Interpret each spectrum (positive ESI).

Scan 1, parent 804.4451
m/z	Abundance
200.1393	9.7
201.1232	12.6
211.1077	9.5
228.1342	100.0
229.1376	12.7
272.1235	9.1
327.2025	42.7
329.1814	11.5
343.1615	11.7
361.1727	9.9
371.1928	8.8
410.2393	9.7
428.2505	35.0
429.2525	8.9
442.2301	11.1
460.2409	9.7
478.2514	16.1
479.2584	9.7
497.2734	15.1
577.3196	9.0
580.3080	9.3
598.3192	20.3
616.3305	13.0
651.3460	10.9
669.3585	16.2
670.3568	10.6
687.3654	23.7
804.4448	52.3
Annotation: Ion C34H62N9O13+, likely [M+H]+ of C34H61N9O13; structure open. Eluted at 196 s.
Chance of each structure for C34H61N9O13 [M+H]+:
13% CC(NC(=O)C(NC(=O)C(CO)NC(=O)C(NC(=O)C(NC(=O)C(CCC(N)=O)NC(=O)C(N)C(C)C)C(C)C)C(C)O)C(C)O)C(=O)NC(C(=O)O)C(C)C (in silico)
87% not listed
Fragment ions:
200.1393 C9H18N3O2+
201.1232 C9H17N2O3+
211.1077 C10H15N2O3+
228.1342 C10H18N3O3+
272.1235 C11H18N3O5+
460.2409 C19H34N5O8+
651.3460 C28H51N4O13+ loss of C6H11N5
687.3654 C29H51N8O11+ loss of C5H11NO2
804.4448 precursor

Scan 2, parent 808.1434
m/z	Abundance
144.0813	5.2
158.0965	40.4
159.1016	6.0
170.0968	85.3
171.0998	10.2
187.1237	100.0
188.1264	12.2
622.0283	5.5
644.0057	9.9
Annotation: Low-mass fragments fit 170.0968 C12H12N+, 158.0965 C11H12N+, 144.0813 C10H10N+. Eluted at 178 s.

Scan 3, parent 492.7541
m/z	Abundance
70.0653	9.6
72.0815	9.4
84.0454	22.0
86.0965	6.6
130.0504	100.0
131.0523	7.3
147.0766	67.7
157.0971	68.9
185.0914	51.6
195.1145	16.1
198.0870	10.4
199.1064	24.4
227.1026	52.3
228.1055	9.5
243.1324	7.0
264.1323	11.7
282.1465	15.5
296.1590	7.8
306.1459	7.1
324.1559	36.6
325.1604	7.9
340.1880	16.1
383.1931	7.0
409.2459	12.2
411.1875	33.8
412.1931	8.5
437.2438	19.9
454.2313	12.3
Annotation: Low-mass fragments fit 157.0971 C7H13N2O2+, 147.0766 C5H11N2O3+, 130.0504 C5H8NO3+, 86.0965 C5H12N+, 70.0653 C4H8N+. Eluted at 199 s.

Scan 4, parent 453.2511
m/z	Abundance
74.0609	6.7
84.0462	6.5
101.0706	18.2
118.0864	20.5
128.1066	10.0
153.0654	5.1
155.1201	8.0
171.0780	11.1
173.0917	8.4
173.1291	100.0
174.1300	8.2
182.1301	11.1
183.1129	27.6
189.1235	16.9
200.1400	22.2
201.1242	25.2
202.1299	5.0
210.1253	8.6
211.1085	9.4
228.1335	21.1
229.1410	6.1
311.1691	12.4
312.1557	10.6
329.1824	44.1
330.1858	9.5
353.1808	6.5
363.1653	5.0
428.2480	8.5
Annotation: Low-mass fragments fit 173.0917 C7H13N2O3+, 153.0654 C7H9N2O2+, 128.1066 C7H14NO+, 118.0864 C5H12NO2+, 101.0706 C4H9N2O+. Eluted at 202 s.

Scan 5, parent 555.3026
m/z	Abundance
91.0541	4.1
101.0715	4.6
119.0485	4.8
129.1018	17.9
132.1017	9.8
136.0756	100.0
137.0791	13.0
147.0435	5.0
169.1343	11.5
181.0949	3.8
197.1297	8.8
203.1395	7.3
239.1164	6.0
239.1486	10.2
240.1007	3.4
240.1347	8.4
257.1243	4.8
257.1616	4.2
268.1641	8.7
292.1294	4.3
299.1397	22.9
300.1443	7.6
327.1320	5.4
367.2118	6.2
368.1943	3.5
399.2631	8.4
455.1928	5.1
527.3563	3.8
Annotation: Low-mass fragments fit 136.0756 C8H10NO+, 132.1017 C6H14NO2+. Eluted at 210 s.

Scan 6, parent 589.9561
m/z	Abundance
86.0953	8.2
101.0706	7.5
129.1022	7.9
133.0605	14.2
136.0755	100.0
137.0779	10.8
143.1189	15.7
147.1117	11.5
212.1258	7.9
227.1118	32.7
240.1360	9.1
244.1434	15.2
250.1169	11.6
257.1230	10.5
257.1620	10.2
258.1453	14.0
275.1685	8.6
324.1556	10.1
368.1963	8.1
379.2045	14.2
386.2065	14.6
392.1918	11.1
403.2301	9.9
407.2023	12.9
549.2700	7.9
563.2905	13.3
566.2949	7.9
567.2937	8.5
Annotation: Low-mass fragments fit 136.0755 C8H10NO+, 129.1022 C6H13N2O+, 101.0706 C4H9N2O+. Eluted at 212 s.

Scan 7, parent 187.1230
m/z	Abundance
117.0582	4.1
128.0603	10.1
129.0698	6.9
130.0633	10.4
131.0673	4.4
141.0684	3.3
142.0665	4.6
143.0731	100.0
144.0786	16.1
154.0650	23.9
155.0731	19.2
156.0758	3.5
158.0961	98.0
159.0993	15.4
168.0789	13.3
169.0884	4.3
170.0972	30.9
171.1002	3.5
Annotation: [M+H]+ of C12H14N2; best candidate, uncertain: Tetrahydroharman, CC1NCCc2c1[nH]c1ccccc21. Eluted at 177 s.
Chance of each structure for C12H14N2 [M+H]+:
63% Tetrahydroharman, CC1NCCc2c1[nH]c1ccccc21
6% 1-methyl-2,3,4,5-tetrahydro-1H-pyrido[4,3-b]indole, CC1NCCc2[nH]c3ccccc3c21
31% not listed
Fragment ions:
129.0698 C10H9+ loss of C2H6N2
143.0731 C10H9N+•
155.0731 C11H9N+•
158.0961 C11H12N+ loss of CH3N
170.0972 C12H12N+ loss of NH3

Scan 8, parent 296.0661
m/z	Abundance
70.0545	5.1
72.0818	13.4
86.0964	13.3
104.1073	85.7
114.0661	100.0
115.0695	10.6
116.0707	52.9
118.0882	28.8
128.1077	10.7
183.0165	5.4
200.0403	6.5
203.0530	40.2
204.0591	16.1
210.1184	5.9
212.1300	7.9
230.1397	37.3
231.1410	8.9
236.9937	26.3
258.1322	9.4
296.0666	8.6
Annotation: Best ion formula, uncertain: C8H20KNO6P+. Eluted at 15 s.

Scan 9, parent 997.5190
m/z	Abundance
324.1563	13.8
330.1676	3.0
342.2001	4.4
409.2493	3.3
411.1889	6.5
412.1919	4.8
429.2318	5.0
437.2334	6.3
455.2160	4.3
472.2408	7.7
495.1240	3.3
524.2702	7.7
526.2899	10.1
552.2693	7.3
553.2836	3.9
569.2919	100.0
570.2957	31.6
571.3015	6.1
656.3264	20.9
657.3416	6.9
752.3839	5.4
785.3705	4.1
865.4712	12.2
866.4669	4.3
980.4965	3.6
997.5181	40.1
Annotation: Best ion formula, uncertain: C42H74N10NaO16+. This ion alone may not settle the call. Eluted at 214 s.
Fragment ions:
865.4712 C36H70N6NaO16+ loss of C6H4N4
866.4669 C35H69N7NaO16+ loss of C7H5N3
997.5181 precursor

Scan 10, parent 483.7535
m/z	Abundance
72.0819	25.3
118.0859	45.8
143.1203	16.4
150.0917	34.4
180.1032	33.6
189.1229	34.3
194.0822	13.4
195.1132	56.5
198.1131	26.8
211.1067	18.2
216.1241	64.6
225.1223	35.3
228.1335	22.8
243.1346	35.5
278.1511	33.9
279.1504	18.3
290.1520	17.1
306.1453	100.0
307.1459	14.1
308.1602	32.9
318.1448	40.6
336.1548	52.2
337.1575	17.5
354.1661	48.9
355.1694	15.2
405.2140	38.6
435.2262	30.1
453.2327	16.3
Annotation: Low-mass fragments fit 150.0917 C9H12NO+, 118.0859 C5H12NO2+. Eluted at 197 s.

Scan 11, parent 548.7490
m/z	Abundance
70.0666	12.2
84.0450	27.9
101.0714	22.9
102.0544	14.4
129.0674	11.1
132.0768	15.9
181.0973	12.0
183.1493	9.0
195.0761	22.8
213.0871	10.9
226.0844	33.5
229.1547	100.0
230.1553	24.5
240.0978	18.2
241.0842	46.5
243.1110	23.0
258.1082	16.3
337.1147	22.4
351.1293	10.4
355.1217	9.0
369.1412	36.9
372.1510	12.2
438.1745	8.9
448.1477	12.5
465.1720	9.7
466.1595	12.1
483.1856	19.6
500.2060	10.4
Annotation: Low-mass fragments fit 102.0544 C4H8NO2+, 101.0714 C4H9N2O+, 84.0450 C4H6NO+. Eluted at 194 s.

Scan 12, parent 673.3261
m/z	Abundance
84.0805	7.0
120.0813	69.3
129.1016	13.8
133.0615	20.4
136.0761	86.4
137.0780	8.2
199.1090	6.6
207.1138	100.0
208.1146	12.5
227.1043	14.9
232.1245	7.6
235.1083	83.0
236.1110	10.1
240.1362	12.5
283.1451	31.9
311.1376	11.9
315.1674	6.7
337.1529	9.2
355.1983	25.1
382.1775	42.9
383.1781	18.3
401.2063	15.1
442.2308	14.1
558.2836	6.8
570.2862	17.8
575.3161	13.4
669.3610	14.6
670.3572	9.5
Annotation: Low-mass fragments fit 136.0761 C8H10NO+, 120.0813 C8H10N+, 84.0805 C5H10N+. Eluted at 209 s.

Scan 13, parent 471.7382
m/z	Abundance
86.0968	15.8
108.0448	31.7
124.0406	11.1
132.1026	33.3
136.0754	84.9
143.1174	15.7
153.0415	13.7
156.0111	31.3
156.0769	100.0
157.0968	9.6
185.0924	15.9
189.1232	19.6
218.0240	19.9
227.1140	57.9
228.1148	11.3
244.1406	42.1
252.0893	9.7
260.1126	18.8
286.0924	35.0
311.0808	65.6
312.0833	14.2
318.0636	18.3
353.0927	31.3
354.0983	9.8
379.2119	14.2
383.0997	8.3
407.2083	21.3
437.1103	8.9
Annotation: Low-mass fragments fit 157.0968 C7H13N2O2+, 156.0769 C6H10N3O2+, 136.0754 C8H10NO+, 108.0448 C6H6NO+, 86.0968 C5H12N+. Eluted at 215 s.

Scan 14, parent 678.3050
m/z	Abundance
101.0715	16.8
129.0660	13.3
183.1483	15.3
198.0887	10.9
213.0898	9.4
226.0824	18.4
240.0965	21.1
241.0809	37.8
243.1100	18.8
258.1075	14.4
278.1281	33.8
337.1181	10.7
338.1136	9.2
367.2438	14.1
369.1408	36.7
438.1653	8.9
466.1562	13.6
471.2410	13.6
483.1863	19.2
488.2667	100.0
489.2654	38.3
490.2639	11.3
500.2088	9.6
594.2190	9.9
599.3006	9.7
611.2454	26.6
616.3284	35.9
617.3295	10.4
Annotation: Low-mass fragments fit 129.0660 C5H9N2O2+, 101.0715 C4H9N2O+. Eluted at 198 s.

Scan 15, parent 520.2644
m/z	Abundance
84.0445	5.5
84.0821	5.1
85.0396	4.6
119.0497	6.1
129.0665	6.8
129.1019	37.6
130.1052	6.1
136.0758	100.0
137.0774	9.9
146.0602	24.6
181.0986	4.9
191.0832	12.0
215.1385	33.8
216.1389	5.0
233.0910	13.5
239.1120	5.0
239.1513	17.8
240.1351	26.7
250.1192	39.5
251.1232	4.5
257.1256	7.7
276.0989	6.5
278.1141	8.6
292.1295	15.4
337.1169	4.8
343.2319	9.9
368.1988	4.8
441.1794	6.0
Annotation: Low-mass fragments fit 136.0758 C8H10NO+, 129.1019 C6H13N2O+, 84.0445 C4H6NO+. Eluted at 181 s.

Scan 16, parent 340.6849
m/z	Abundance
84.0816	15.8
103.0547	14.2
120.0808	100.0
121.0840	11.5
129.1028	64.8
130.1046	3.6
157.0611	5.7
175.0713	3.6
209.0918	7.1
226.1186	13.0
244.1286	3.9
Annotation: Low-mass fragments fit 129.1028 C6H13N2O+, 120.0808 C8H10N+, 103.0547 C8H7+. Eluted at 185 s.

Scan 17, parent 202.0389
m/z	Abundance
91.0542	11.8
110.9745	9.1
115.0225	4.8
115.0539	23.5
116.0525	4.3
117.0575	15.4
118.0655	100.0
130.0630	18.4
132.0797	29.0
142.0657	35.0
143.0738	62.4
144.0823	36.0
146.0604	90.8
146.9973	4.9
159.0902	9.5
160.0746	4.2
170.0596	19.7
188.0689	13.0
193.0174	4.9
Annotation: Not annotated. Eluted at 55 s.

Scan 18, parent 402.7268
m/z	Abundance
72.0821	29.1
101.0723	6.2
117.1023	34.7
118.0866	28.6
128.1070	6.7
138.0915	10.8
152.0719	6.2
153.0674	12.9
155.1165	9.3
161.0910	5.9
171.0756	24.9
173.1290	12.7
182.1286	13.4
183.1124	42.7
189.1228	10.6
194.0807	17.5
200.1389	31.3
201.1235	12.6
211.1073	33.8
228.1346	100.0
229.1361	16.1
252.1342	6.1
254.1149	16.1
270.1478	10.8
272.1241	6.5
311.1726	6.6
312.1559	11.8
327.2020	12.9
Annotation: Low-mass fragments fit 173.1290 C8H17N2O2+, 138.0915 C8H12NO+, 128.1070 C7H14NO+, 118.0866 C5H12NO2+, 117.1023 C5H13N2O+. Eluted at 195 s.

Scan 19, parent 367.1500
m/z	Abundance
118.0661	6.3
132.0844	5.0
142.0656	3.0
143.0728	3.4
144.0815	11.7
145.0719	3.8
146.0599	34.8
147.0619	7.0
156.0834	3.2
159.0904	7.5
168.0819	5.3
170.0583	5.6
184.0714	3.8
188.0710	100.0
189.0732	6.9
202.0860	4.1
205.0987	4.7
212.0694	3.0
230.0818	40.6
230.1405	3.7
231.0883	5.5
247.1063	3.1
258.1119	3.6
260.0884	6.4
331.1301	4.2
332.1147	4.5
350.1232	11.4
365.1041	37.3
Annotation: Tentatively 1-beta-D-Glucopyranosyl-L-tryptophan, NC(Cc1cn(C2OC(CO)C(O)C(O)C2O)c2ccccc12)C(=O)O or a related isomer (C17H22N2O7, [M+H]+). Eluted at 26 s.
Chance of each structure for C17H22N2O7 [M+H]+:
29% Tryptophan 2-C-mannoside, NC(Cc1c(C2OC(CO)C(O)C(O)C2O)[nH]c2ccccc12)C(=O)O
9% 1-beta-D-Glucopyranosyl-L-tryptophan, NC(Cc1cn(C2OC(CO)C(O)C(O)C2O)c2ccccc12)C(=O)O
4% NC(Cc1c[nH]c2ccccc12)C(=O)OC1C(O)OC(CO)C(O)C1O
58% not listed
Fragment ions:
144.0815 C10H10N+
146.0599 C9H8NO+
188.0710 C11H10NO2+ loss of C6H13NO5
202.0860 C12H12NO2+ loss of C5H11NO5
230.0818 C13H12NO3+ loss of C4H11NO4
331.1301 C17H19N2O5+ loss of 2 H2O
350.1232 C17H20NO7+ loss of NH3

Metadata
Source given for the study: food metagenome
MS platform: maXis
Preparation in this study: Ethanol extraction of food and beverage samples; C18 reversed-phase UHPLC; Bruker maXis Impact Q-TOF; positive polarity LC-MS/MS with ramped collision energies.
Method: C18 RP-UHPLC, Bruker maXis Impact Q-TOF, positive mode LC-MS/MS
Extract: ethanol
Material: food and beverage
Dataset: Global Foodomics dataset 3500
Repository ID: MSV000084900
